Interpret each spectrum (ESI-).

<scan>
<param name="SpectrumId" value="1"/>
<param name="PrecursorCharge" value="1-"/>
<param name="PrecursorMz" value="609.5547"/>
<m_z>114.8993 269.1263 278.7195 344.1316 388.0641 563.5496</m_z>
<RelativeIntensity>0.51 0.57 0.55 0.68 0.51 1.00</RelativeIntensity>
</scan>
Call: Tentative composition C37H73N2O4-. Much of the strong signal is not assigned to this ion. Retention time: 8.9 min. Energy setting: 35.

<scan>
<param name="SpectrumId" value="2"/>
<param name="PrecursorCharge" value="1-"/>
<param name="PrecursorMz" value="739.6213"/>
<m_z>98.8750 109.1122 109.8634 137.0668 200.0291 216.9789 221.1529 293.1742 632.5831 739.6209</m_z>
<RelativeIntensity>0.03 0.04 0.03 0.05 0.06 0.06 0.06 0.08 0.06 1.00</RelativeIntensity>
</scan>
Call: Tentative composition C48H83O5-. Another ion of the same compound would help confirm this. Retention time: 8.9 min. Energy setting: 35.

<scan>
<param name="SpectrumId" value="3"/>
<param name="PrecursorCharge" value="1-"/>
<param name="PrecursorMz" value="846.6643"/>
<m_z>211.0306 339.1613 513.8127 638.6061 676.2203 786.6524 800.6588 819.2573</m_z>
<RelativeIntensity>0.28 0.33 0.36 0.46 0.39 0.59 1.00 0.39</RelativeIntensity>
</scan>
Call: Tentative composition C47H92NO11-. A better scan would help confirm this. Confidence 0.73. Retention time: 8.9 min. Energy setting: 35.
Peaks: 638.6061 C40H80NO4-; 800.6588 C46H90NO9- loss of CH2O2

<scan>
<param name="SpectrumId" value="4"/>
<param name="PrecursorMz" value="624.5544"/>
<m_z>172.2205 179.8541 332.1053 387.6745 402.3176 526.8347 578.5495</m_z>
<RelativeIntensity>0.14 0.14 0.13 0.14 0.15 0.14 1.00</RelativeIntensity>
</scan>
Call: Tentative composition C38H74NO5-. Confidence 0.74. Retention time: 8.9 min. Energy setting: 35.
Peaks: 402.3176 C22H44NO5-; 578.5495 C37H72NO3- loss of CH2O2

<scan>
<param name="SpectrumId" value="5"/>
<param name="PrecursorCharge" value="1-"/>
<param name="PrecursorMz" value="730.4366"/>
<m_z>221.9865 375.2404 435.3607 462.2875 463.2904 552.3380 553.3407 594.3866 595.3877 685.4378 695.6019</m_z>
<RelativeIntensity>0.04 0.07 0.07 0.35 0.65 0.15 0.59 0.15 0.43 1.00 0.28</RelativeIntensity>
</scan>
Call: Formula candidates: C37H64NO13- (score 0.37, explains 86%). Retention time: 8.9 min. Energy setting: 35.

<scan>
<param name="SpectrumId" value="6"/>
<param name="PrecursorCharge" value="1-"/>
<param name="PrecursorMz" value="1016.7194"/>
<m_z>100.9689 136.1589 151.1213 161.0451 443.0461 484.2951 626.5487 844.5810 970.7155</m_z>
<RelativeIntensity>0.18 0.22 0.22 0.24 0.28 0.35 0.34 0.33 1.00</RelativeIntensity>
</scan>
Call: Tentative composition C55H102NO15-. Confidence 0.57. Retention time: 8.9 min. Energy setting: 35.
Peaks: 161.0451 C6H9O5-; 626.5487 C41H72NO3-; 844.5810 C45H82NO13-; 970.7155 C54H100NO13- loss of CH2O2

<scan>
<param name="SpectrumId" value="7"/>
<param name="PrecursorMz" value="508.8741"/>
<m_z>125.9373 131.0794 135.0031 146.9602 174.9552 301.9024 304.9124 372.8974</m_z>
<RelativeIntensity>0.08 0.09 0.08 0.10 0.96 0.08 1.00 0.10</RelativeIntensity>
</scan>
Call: Likely inorganic or metal-containing ion. Confidence 0.80. The spectrum may be mixed. Retention time: 8.9 min. Energy setting: 35.

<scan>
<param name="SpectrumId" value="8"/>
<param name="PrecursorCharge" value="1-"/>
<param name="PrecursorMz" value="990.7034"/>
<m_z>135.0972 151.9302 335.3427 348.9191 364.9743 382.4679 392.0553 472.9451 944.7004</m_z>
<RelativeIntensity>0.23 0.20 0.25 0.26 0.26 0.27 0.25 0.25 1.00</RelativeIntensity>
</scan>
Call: Tentative composition C53H100NO15-. A better scan would help confirm this. Much of the strong signal is not assigned to this ion. Retention time: 8.9 min. Energy setting: 35.

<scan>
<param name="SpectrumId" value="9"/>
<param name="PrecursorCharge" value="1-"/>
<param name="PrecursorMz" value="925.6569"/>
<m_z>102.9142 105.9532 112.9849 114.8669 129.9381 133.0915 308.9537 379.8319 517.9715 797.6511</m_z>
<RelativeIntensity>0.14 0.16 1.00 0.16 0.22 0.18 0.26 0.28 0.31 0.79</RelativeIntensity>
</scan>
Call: Tentative composition C49H95N2NaO10P-. Another ion of the same compound would help confirm this. Confidence 0.85. Retention time: 8.9 min. Energy setting: 35.
Peaks: 112.9849 C2H2NaO4-

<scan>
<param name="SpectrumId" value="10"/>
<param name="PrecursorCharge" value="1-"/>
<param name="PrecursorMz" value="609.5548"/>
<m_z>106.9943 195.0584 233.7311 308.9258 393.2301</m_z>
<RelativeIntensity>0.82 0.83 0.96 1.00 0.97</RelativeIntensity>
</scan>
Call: Tentative composition C37H73N2O4-. A better scan would help confirm this. Much of the strong signal is not assigned to this ion. Retention time: 8.9 min. Energy setting: 35.

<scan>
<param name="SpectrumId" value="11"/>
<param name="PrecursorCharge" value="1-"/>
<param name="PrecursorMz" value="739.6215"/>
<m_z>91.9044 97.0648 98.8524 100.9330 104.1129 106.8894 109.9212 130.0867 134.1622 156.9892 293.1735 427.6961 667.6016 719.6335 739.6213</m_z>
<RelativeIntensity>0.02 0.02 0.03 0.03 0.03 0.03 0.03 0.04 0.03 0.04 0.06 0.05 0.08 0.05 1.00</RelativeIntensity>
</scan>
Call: Tentative composition C48H83O5-. Another ion of the same compound would help confirm this. Retention time: 9.0 min. Energy setting: 35.

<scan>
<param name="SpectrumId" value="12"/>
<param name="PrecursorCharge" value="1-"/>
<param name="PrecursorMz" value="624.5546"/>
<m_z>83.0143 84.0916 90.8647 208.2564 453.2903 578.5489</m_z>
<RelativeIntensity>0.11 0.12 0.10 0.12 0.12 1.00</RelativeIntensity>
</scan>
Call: Tentative composition C38H74NO5-. Confidence 0.75. Retention time: 9.0 min. Energy setting: 35.
Peaks: 83.0143 C4H3O2-; 578.5489 C37H72NO3- loss of CH2O2

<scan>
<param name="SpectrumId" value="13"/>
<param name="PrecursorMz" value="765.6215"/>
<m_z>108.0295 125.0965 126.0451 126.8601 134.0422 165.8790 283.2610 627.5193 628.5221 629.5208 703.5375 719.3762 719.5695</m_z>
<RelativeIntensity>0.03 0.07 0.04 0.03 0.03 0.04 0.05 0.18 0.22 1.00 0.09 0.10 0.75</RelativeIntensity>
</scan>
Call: Tentative composition C46H85O8-. Another ion of the same compound would help confirm this. Much of the strong signal is not assigned to this ion. The spectrum may be mixed. Retention time: 9.0 min. Energy setting: 35.

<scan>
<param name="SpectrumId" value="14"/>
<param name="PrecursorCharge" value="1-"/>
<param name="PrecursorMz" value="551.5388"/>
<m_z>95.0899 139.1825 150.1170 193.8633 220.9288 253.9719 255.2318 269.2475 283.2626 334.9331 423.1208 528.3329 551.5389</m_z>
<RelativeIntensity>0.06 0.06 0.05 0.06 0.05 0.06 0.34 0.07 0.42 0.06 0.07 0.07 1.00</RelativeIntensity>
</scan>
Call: Formula candidates: C36H71O3- (score 0.40, explains 40%). Retention time: 9.0 min. Energy setting: 35.

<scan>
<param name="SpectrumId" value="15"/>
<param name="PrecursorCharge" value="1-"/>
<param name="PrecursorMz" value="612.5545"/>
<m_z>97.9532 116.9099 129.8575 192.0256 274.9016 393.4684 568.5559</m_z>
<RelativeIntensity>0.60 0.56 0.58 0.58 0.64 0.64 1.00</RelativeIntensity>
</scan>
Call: Likely inorganic or metal-containing ion. Confidence 0.65. Retention time: 9.0 min. Energy setting: 35.

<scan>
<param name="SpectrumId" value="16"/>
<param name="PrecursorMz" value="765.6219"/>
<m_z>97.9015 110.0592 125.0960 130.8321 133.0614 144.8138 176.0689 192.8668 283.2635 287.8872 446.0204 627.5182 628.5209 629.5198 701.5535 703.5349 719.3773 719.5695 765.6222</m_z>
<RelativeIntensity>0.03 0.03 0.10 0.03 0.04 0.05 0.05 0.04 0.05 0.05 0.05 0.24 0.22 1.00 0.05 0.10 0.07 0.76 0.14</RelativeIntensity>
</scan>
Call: Tentative composition C46H85O8-. Another ion of the same compound would help confirm this. Much of the strong signal is not assigned to this ion. The spectrum may be mixed. Retention time: 9.0 min. Energy setting: 35.

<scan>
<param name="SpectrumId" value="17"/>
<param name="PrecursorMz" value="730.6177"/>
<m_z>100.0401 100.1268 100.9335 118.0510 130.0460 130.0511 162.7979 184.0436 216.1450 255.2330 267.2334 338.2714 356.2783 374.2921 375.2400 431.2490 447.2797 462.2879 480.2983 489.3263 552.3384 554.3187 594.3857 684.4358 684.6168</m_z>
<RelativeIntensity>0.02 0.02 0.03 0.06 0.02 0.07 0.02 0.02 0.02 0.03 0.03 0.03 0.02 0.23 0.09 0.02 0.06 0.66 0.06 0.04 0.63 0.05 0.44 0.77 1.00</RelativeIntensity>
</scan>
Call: Tentative composition C42H84NO8-. Another ion of the same compound would help confirm this. Much of the strong signal is not assigned to this ion. The spectrum may be mixed. Retention time: 9.0 min. Energy setting: 35.

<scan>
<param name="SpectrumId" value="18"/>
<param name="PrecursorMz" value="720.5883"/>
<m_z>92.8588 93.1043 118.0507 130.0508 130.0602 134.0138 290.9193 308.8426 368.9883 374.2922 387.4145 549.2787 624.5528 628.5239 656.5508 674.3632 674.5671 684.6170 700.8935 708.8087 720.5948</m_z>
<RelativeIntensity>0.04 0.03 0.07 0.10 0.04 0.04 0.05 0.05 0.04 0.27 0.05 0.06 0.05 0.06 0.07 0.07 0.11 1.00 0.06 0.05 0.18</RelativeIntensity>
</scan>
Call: A weak lead: Cer 41:0;O5, C41H83NO6, [M+Cl]-. Confidence 0.69. Retention time: 9.0 min. Energy setting: 35.
Peaks: 118.0507 C4H8NO3-; 130.0508 C5H8NO3-; 374.2922 C20H40NO5-; 684.6170 C41H82NO6- loss of HCl; 720.5948 C41H83ClNO6- precursor

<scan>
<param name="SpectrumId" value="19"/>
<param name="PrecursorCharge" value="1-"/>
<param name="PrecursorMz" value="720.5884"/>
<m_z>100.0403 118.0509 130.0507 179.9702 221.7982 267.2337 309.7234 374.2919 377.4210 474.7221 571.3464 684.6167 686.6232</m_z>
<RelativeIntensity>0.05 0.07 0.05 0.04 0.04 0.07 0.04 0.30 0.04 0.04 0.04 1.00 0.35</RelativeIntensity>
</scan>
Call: A weak lead: Cer 41:0;O5, C41H83NO6, [M+Cl]-. Confidence 0.68. Retention time: 9.1 min. Energy setting: 35.
Peaks: 100.0403 C4H6NO2-; 118.0509 C4H8NO3-; 130.0507 C5H8NO3-; 267.2337 C17H31O2-; 374.2919 C20H40NO5-; 684.6167 C41H82NO6- loss of HCl

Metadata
Sample origin: Homo sapiens
Mass spectrometer: Obitrap ID-X Tribrid
Time: 219 days post-mortem
Material: tibial bone
Method: HILIC, negative ESI, metabolomics
Clinical group: deceased body donor
Decomposition stage: Skeletonised
Study: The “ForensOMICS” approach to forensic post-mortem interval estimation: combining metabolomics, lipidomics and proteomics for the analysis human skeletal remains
